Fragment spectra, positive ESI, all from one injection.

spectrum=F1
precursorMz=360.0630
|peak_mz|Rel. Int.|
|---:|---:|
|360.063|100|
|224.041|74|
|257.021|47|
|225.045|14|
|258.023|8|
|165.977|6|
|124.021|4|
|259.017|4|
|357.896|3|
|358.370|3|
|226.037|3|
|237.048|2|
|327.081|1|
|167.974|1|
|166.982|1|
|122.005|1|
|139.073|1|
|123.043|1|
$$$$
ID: Best ion formula, uncertain: C20H14N3S2+. (p = 0.58). RT = 478 s.
Peaks:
  m/z 124.021 C6H6NS+
  m/z 165.977 C7H4NS2+ (loss of C13H10N2)
  m/z 224.041 C13H8N2S+•
  m/z 257.021 C13H9N2S2+ (loss of C7H5N)
  m/z 360.063 C20H14N3S2+ (precursor)

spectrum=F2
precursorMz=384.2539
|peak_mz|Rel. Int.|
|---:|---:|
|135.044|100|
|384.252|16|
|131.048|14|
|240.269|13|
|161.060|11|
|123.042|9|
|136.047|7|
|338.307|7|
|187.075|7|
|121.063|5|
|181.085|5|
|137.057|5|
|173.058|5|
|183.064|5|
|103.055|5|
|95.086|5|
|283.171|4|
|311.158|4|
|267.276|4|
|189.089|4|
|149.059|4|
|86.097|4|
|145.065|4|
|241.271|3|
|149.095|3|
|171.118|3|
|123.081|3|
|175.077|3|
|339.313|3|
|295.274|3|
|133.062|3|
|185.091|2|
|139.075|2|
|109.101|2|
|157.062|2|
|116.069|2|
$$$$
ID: Composition C24H34NO3+; not identified further. Class: Benzodioxoles. This scan alone may not settle the call. (p = 0.98). RT = 479 s.
Peaks:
  m/z 95.086 C7H11+
  m/z 131.048 C9H7O+
  m/z 135.044 C8H7O2+
  m/z 161.060 C10H9O2+
  m/z 181.085 C10H13O3+
  m/z 187.075 C12H11O2+ (loss of C12H23NO)
  m/z 384.252 C24H34NO3+ (precursor)

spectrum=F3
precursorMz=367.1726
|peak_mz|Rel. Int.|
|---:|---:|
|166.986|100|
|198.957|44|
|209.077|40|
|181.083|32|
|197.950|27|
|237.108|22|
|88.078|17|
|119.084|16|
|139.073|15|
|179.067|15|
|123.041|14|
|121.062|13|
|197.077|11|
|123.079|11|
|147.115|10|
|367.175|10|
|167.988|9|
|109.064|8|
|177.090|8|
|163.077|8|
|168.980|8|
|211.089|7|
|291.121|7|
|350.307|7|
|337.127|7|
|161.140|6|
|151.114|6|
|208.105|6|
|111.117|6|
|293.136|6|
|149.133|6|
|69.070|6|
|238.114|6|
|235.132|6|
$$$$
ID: Best ion formula, uncertain: C17H28NaO7+. The call may need more than this one scan. RT = 479 s

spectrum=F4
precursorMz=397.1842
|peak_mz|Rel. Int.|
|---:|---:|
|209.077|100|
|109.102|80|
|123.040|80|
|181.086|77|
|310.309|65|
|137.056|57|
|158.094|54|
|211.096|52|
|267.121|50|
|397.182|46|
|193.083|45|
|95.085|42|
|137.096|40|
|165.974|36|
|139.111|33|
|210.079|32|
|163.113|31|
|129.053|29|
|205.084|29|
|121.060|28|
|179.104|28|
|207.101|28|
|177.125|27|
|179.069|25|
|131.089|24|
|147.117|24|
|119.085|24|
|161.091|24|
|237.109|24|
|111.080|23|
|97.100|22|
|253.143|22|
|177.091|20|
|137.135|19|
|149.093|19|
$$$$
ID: Ion C18H30NaO8+, likely [M+Na]+ of C18H30O8; structure open. This scan alone may not settle the call. (p = 0.82). RT = 482 s.
Peaks:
  m/z 95.085 C7H11+
  m/z 109.102 C8H13+
  m/z 111.080 C7H11O+
  m/z 119.085 C9H11+
  m/z 129.053 C4H10NaO3+
  m/z 137.056 C6H10NaO2+
  m/z 137.096 C9H13O+
  m/z 139.111 C9H15O+
  m/z 147.117 C11H15+
  m/z 149.093 C8H14NaO+
  m/z 177.091 C11H13O2+
  m/z 177.125 C10H18NaO+
  m/z 179.104 C9H16NaO2+
  m/z 181.086 C10H13O3+
  m/z 193.083 C9H14NaO3+
  m/z 207.101 C12H15O3+ (loss of C6H15NaO5)
  m/z 209.077 C9H14NaO4+ (loss of C9H16O4)
  m/z 211.096 C11H15O4+ (loss of C7H15NaO4)
  m/z 237.109 C11H18NaO4+ (loss of C7H12O4)
  m/z 253.143 C14H21O4+ (loss of C4H9NaO4)
  m/z 267.121 C12H20NaO5+ (loss of C6H10O3)
  m/z 397.182 C18H30NaO8+ (precursor)

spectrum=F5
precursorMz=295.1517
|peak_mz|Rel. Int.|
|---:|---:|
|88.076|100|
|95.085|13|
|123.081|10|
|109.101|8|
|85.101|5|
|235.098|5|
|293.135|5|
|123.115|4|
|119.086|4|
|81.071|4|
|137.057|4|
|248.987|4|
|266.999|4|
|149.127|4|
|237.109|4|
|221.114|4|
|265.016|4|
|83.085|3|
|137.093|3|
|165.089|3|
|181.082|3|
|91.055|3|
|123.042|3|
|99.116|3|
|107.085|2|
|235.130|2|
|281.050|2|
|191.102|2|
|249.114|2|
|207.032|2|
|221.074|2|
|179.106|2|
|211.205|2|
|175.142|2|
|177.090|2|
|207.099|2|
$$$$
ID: Tentatively Puromycin aminonucleoside, CN(C)c1ncnc2c1ncn2C1OC(CO)C(N)C1O (C12H18N6O3, [M+H]+). The call may need more than this one scan. (p = 0.53). RT = 493 s.
Peaks:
  m/z 81.071 C6H9+
  m/z 85.101 C6H13+
  m/z 88.076 C4H10NO+
  m/z 95.085 C7H11+
  m/z 109.101 C8H13+ (loss of C4H6N6O3)
  m/z 123.081 C8H11O+ (loss of C4H8N6O2)
Chance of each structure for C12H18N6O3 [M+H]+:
  Puromycin aminonucleoside, CN(C)c1ncnc2c1ncn2C1OC(CO)C(N)C1O: 0.53
  CN(C)c1ncnc2c1ncn2C1OC(CO)C(O)C1N: 0.03
  something else: 0.44

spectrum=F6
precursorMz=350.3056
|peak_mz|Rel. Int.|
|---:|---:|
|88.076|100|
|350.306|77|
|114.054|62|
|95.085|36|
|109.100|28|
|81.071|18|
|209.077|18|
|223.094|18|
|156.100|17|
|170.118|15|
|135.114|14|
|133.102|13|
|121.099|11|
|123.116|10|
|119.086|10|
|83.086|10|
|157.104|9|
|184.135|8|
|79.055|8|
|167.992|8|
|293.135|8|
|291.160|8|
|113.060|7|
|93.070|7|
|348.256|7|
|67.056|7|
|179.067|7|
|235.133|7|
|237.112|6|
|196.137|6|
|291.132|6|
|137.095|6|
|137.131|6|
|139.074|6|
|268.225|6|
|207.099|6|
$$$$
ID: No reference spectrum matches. Candidate ion formulas, none certain: C22H40NO2+ 0.52. If right, neutral C22H39NO2, [M+H]+. Under C22H40NO2+: fragment formulas: 170.118 C9H16NO2+, 123.116 C9H15+, 114.054 C5H8NO2+, 113.060 C6H9O2+, 109.100 C8H13+, 95.085 C7H11+, 93.070 C7H9+, 88.076 C4H10NO+. RT = 515 s

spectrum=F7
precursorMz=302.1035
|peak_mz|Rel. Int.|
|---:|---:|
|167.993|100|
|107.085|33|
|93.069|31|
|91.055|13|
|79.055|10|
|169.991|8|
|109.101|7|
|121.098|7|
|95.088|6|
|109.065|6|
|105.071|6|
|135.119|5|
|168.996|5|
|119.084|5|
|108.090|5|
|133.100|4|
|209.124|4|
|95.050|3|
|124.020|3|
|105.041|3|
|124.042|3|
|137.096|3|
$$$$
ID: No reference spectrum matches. No confident formula. By mass alone: 109.101 C8H13+, 109.065 C7H9O+, 107.085 C8H11+, 91.055 C7H7+, 79.055 C6H7+. RT = 522 s

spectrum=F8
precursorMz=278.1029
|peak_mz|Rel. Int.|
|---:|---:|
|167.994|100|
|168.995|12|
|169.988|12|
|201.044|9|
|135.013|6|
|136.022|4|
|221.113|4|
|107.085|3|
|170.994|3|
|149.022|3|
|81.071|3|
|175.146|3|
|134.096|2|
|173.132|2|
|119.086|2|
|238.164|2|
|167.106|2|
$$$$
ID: Ion C15H20NS2+, likely [M+H]+ of C15H19NS2; structure open. (p = 0.76). RT = 523 s.
Peaks:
  m/z 136.022 C7H6NS+ (loss of C8H14S)
  m/z 167.994 C7H6NS2+ (loss of C8H14)

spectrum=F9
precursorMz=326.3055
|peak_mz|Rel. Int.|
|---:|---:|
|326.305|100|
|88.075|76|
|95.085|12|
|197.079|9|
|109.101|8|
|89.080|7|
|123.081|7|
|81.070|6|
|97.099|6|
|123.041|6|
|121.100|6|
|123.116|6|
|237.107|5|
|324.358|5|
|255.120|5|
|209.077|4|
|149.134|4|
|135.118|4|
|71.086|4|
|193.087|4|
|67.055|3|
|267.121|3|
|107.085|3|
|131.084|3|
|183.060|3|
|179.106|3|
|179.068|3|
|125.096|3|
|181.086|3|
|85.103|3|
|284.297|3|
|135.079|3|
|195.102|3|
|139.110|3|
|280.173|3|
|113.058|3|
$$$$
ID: Composition C20H40NO2+; not identified further. This scan alone may not settle the call. (p = 0.98). RT = 531 s.
Peaks:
  m/z 67.055 C5H7+
  m/z 71.086 C5H11+
  m/z 81.070 C6H9+
  m/z 88.075 C4H10NO+
  m/z 95.085 C7H11+
  m/z 107.085 C8H11+
  m/z 109.101 C8H13+
  m/z 123.081 C8H11O+
  m/z 123.116 C9H15+
  m/z 125.096 C8H13O+
  m/z 135.118 C10H15+ (loss of C10H25NO2)
  m/z 326.305 C20H40NO2+ (precursor)

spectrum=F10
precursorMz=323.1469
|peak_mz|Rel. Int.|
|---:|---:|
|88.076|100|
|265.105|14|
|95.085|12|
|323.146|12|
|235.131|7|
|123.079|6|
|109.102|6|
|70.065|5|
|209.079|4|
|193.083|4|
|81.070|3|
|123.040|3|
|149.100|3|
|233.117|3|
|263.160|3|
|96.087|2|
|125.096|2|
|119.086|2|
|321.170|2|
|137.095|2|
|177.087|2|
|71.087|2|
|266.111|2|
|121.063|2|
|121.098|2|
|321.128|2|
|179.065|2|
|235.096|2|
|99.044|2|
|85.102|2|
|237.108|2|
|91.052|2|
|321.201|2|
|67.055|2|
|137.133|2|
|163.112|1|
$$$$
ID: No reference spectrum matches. No confident formula. By mass alone: 95.085 C7H11+, 88.076 C4H10NO+, 70.065 C4H8N+. RT = 531 s

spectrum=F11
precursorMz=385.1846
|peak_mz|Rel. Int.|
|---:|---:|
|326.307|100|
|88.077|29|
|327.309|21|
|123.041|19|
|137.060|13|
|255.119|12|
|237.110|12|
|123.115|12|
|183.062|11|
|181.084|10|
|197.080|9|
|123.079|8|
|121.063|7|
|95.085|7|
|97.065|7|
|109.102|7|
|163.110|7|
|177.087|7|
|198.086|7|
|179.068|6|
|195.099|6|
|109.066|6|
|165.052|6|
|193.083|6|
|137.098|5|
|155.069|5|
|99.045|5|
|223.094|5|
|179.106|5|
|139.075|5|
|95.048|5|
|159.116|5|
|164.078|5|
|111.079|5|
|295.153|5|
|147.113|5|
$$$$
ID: Best ion formula, uncertain: C17H30NaO8+. Much of the strong signal is not assigned to this ion. RT = 532 s

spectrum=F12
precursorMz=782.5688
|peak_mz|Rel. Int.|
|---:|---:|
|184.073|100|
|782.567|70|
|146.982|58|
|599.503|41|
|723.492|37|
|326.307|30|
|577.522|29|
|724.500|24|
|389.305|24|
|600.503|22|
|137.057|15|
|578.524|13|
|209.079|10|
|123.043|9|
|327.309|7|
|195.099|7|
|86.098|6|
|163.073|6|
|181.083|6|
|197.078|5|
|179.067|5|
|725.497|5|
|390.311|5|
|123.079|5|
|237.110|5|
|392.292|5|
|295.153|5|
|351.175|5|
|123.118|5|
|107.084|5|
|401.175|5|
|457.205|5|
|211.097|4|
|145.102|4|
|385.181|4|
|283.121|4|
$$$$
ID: Composition C42H82NNaO8P+; not identified further. Class: Glycerophospholipids. This scan alone may not settle the call. (p = 0.95). RT = 533 s.
Peaks:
  m/z 123.079 C6H12NaO+
  m/z 137.057 C6H10NaO2+
  m/z 145.102 C11H13+
  m/z 146.982 C2H5NaO4P+
  m/z 163.073 C8H12NaO2+
  m/z 179.067 C8H12NaO3+
  m/z 181.083 C8H14NaO3+
  m/z 195.099 C9H16NaO3+
  m/z 197.078 C8H14NaO4+
  m/z 209.079 C9H14NaO4+
  m/z 211.097 C11H15O4+
  m/z 237.110 C11H18NaO4+
  m/z 295.153 C16H23O5+
  m/z 389.305 C25H41O3+
  m/z 577.522 C40H67NO+•
  m/z 599.503 C39H67O4+ (loss of C3H15NNaO4P)
  m/z 723.492 C39H73NaO8P+ (loss of C3H9N)
  m/z 782.567 C42H82NNaO8P+ (precursor)

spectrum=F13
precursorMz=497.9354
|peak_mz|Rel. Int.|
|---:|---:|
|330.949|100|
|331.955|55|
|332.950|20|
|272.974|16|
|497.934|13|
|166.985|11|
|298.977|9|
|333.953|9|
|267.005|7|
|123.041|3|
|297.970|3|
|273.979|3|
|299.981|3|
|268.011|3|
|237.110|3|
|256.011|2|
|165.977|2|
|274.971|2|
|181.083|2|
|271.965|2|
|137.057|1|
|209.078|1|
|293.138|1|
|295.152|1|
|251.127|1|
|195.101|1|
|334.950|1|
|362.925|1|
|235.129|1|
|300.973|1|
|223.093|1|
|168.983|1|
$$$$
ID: Reads as inorganic or metal-containing ion. (p = 0.80). RT = 538 s

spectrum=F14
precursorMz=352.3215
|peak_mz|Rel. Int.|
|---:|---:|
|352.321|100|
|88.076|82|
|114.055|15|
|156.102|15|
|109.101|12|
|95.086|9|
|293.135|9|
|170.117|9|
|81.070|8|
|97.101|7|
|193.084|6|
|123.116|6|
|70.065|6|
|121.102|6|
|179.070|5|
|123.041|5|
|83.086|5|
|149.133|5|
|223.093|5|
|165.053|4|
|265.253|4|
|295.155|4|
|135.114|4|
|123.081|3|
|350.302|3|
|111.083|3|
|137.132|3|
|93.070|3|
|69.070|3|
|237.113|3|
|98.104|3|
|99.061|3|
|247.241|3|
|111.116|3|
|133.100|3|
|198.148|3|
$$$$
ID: Tentatively 1-morpholin-4-yloctadec-9-en-1-one, CCCCCCCCC=CCCCCCCCC(=O)N1CCOCC1 or a related isomer (C22H41NO2, [M+H]+). (p = 0.69). RT = 544 s.
Peaks:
  m/z 70.065 C4H8N+
  m/z 81.070 C6H9+
  m/z 83.086 C6H11+
  m/z 88.076 C4H10NO+
  m/z 95.086 C7H11+
  m/z 97.101 C7H13+
  m/z 109.101 C8H13+
  m/z 114.055 C5H8NO2+
  m/z 123.081 C8H11O+
  m/z 156.102 C8H14NO2+ (loss of C14H28)
  m/z 170.117 C9H16NO2+ (loss of C13H26)
  m/z 265.253 C18H33O+ (loss of C4H9NO)
  m/z 352.321 C22H42NO2+ (precursor)
Chance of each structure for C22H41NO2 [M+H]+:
  1-morpholin-4-yloctadec-9-en-1-one, CCCCCCCCC=CCCCCCCCC(=O)N1CCOCC1: 0.69
  something else: 0.31

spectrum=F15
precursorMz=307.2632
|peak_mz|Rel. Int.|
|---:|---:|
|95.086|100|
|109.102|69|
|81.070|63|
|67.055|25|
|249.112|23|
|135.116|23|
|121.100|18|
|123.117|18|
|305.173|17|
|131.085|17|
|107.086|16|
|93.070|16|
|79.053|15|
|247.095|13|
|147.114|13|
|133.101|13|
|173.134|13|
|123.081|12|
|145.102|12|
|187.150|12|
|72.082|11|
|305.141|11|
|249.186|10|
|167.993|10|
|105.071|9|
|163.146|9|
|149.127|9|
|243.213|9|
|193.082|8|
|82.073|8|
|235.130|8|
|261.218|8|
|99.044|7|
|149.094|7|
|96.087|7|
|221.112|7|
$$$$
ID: Ion C20H35O2+, likely [M+H]+ of C20H34O2; structure open. Class: Fatty Acyls. (p = 0.92). RT = 562 s.
Peaks:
  m/z 81.070 C6H9+
  m/z 93.070 C7H9+
  m/z 95.086 C7H11+
  m/z 99.044 C5H7O2+
  m/z 107.086 C8H11+
  m/z 121.100 C9H13+ (loss of C11H22O2)
  m/z 123.081 C8H11O+ (loss of C12H24O)
  m/z 123.117 C9H15+ (loss of C11H20O2)
  m/z 131.085 C10H11+ (loss of C10H24O2)
  m/z 133.101 C10H13+ (loss of C10H22O2)
  m/z 135.116 C10H15+ (loss of C10H20O2)
  m/z 145.102 C11H13+ (loss of C9H22O2)

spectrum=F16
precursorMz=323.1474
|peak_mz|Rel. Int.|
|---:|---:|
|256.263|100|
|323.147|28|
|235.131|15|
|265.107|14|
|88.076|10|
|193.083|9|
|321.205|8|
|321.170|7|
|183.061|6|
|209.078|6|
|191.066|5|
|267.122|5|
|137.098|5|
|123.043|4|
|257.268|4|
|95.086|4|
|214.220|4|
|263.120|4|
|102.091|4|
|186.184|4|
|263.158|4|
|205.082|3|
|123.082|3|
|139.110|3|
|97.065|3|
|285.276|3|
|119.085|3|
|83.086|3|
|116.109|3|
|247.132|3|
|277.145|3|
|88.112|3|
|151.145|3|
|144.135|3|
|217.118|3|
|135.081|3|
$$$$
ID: Best ion formula, uncertain: C15H24NaO6+. This scan alone may not settle the call. Much of the strong signal is not assigned to this ion. RT = 565 s

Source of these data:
Source given for the study: food metagenome
Instrument: maXis
Run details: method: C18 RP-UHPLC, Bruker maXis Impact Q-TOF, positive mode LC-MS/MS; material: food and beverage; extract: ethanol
Data set: Global Foodomics dataset 3500
Tags: food
Repository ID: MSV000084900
